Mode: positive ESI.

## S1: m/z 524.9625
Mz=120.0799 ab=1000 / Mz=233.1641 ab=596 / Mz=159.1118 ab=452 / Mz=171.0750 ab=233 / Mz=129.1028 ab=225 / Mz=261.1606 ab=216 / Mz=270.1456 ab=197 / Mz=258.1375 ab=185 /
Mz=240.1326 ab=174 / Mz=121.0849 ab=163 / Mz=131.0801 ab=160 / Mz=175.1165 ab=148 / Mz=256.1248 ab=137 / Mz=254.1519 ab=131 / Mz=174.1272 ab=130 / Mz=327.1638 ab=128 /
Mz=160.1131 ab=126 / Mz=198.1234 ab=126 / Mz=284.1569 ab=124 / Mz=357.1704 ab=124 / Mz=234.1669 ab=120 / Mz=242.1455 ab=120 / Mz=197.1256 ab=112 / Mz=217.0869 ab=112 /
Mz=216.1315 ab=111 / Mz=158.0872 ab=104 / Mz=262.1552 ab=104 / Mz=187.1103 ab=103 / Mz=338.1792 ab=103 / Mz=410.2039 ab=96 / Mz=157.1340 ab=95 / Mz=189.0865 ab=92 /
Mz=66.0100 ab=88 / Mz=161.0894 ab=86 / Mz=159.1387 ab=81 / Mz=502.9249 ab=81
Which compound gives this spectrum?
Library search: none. Formula: undetermined. Fragments with one fitting formula: 174.1272 C12H16N+, 159.1387 C9H19O2+, 157.1340 C8H17N2O+, 131.0801 C5H11N2O2+, 129.1028 C6H13N2O+. RT = 266 s

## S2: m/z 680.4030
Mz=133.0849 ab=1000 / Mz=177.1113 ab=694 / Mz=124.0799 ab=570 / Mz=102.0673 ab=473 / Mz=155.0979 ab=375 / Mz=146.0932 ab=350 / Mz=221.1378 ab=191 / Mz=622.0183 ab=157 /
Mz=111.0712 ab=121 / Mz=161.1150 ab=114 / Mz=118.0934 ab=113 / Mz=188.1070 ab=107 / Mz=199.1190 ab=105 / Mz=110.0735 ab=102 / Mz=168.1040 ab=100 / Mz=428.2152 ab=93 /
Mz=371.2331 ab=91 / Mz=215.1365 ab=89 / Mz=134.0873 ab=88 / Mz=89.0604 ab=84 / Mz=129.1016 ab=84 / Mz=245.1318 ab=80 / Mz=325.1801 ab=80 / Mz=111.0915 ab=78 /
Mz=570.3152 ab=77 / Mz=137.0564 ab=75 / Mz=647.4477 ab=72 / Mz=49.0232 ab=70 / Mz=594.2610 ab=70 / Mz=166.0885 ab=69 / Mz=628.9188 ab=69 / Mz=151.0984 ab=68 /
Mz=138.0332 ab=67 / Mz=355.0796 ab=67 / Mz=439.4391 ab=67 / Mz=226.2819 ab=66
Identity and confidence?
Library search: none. Formula: undetermined. Fragments with one fitting formula: 111.0915 C6H11N2+, 89.0604 C4H9O2+. RT = 343 s

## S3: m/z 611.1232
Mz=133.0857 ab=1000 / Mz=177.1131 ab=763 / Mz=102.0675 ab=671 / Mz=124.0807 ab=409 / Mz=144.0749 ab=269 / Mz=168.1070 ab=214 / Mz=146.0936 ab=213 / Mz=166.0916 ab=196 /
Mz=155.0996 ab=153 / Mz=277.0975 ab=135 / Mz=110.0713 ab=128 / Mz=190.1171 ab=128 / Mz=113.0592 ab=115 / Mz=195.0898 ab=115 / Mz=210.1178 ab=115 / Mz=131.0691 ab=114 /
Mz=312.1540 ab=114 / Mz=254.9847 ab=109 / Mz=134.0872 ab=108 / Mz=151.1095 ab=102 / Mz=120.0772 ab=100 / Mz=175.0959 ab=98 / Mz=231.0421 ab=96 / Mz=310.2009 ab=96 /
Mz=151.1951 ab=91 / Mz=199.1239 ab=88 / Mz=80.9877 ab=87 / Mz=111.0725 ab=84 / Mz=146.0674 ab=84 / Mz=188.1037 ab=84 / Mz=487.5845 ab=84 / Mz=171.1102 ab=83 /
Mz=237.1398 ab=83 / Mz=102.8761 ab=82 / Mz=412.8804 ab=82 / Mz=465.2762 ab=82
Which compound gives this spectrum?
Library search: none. Tentative formulas, best first: C29H22F3N4O6S+, score 0.12. RT = 357 s

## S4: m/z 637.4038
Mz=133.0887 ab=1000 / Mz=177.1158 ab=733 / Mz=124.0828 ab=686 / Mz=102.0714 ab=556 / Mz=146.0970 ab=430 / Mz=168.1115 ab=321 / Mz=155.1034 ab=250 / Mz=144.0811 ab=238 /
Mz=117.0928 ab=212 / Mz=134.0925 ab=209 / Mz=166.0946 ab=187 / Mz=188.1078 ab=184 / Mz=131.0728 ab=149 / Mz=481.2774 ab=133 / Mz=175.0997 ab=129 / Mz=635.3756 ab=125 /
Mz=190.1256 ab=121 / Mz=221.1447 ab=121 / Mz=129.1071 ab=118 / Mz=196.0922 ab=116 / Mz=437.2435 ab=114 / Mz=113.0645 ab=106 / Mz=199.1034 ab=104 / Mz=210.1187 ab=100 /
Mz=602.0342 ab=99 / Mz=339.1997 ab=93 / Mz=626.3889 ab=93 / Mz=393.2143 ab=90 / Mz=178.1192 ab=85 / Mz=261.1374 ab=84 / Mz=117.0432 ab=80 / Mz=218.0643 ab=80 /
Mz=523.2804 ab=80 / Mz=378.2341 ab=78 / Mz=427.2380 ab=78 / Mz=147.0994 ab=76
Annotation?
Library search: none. Formula: undetermined. Fragments with one fitting formula: 146.0970 C10H12N+, 144.0811 C10H10N+. RT = 359 s

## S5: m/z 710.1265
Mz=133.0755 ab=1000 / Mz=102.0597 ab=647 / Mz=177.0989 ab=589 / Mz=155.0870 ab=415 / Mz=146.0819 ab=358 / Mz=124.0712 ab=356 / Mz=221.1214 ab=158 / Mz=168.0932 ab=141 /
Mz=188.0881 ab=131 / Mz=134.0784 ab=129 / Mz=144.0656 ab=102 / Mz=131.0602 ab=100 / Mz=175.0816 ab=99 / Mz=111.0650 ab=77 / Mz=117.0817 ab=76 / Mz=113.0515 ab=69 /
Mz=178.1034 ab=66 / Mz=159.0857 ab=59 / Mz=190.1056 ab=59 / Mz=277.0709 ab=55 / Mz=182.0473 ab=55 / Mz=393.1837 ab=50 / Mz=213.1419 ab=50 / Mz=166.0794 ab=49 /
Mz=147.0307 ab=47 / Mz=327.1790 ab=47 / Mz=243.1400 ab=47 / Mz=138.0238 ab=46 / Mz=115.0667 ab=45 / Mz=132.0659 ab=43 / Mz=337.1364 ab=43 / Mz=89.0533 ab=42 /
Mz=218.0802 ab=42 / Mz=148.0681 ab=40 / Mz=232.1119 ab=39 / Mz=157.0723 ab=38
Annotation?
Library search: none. Formula: undetermined. Fragments with one fitting formula: 144.0656 C6H10NO3+, 111.0650 C4H7N4+. RT = 367 s

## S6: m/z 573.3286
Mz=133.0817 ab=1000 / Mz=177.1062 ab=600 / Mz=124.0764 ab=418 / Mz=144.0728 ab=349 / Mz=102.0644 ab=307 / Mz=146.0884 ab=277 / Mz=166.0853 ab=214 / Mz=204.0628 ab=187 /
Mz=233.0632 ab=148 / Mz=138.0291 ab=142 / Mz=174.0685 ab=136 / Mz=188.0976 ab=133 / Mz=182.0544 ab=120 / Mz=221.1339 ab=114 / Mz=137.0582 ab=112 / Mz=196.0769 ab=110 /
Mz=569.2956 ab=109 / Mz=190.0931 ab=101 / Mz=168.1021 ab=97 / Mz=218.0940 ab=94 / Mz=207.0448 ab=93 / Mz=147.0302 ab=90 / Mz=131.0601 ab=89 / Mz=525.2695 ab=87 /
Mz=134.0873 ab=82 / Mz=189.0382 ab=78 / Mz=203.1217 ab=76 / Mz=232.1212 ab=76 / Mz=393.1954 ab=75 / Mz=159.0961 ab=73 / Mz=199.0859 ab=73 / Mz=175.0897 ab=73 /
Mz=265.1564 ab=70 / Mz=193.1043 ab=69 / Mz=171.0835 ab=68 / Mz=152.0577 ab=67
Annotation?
Tentative composition C28H50N2O8P+. This ion alone may not settle the call. RT = 391 s

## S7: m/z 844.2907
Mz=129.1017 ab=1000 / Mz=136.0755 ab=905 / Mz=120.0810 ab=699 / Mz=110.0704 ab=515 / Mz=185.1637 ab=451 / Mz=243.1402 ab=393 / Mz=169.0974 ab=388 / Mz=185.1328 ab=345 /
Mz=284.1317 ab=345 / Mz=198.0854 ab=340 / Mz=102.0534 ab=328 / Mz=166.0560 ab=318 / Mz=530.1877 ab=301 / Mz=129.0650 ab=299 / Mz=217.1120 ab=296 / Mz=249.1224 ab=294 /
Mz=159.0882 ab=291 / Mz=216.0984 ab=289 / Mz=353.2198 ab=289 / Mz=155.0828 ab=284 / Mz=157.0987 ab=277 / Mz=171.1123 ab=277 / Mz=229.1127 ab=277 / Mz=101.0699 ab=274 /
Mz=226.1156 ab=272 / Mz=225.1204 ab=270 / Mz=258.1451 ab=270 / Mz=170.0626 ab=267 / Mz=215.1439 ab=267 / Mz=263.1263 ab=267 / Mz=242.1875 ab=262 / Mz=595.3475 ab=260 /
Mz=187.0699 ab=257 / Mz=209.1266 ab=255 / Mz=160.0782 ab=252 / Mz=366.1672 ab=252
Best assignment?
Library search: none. Formula: undetermined. Fragments with one fitting formula: 120.0810 C8H10N+, 102.0534 C4H8NO2+, 101.0699 C4H9N2O+. Possible markers: 120.0810 (phenylalanine immonium). RT = 426 s

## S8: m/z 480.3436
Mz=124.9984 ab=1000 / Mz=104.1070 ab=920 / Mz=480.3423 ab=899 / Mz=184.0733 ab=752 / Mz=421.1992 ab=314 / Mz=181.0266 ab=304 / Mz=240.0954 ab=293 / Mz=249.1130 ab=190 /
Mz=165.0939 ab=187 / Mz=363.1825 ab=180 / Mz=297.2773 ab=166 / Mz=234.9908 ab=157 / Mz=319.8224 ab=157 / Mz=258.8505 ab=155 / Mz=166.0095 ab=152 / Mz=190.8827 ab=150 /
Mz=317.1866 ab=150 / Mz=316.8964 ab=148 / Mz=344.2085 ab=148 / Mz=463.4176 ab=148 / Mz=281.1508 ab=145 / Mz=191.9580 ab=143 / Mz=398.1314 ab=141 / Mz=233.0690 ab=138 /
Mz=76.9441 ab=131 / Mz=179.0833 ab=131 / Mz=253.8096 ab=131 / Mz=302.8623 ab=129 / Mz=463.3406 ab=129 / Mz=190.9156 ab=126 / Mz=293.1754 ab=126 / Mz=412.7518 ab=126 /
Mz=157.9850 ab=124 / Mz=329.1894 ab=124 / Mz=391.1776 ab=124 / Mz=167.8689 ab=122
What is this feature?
Ion C24H51NO6P+, likely [M+H]+ of C24H50NO6P; structure open. RT = 535 s

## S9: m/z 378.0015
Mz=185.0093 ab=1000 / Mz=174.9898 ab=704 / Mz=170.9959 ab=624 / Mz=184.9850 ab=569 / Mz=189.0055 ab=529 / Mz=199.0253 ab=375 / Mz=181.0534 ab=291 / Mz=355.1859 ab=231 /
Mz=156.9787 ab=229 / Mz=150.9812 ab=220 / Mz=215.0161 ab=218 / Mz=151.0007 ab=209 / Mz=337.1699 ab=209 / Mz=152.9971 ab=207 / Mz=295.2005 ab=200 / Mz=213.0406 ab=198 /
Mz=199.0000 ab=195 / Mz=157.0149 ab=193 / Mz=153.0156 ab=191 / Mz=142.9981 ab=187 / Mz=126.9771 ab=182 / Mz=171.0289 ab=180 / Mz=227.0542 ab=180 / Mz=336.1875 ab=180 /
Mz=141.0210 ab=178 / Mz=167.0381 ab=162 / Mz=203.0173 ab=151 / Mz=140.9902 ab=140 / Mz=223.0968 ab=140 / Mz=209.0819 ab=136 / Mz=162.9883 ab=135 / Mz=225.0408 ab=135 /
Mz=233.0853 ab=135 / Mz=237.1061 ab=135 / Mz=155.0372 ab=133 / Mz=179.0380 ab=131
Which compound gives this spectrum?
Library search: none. Tentative formulas, best first: C14H8N3O8S+, score 0.40. Fragments with one fitting formula: 142.9981 C5H3O5+. RT = 691 s

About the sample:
Organism: Homo sapiens
MS platform: maXis
Material: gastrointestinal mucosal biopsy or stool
Method: aqueous extract, maXis
Study: Human dataset
